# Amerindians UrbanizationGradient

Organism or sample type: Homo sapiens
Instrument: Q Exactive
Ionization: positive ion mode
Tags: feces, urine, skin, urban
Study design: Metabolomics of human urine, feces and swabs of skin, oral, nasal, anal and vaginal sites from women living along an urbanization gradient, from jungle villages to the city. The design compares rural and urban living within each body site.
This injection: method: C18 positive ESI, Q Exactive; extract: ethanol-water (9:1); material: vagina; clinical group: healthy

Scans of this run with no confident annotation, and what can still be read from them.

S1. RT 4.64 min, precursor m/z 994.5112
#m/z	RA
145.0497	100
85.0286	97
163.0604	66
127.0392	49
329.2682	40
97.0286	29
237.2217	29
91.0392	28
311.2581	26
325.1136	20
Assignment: Low-mass fragments fit 127.0392 C6H7O3+, 97.0286 C5H5O2+, 91.0392 C3H7O3+, 85.0286 C4H5O2+.

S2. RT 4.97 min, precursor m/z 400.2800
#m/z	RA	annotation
133.0609	100	C4H9N2O3+
87.0555	21	C3H7N2O+
95.0857	16	C7H11+
81.0702	14	C6H9+
365.2329	12
93.0701	11	C7H9+
109.1015	10	C8H13+
97.1014	8	C7H13+
71.0860	8	C5H11+
125.0964	8
Assignment: [M+H]+ of C20H37N3O5; a weak lead is CCCCCCCCCCCCCC(=O)NCC(=O)NC(CC(N)=O)C(=O)O or something close to it. Class: Carboxylic acids and derivatives. (p = 0.62).
Possible structures for C20H37N3O5 [M+H]+ (probability): CCCCCCCCCCCCCC(=O)NCC(=O)NC(CC(N)=O)C(=O)O (62%) | none of these (38%)

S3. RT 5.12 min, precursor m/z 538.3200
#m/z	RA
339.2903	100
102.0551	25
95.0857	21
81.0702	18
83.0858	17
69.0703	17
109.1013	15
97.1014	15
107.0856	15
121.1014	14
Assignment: Ranked ion formulas (unconfirmed): C29H48NO6S+ (96% of fragment height); C25H48NO11+ (96% of fragment height). Assuming C29H48NO6S+: peaks explained: 339.2903 C21H39O3+, 109.1013 C8H13+, 107.0856 C8H11+, 102.0551 C4H8NO2+, 97.1014 C7H13+, 95.0857 C7H11+, 83.0858 C6H11+, 81.0702 C6H9+, 69.0703 C5H9+.
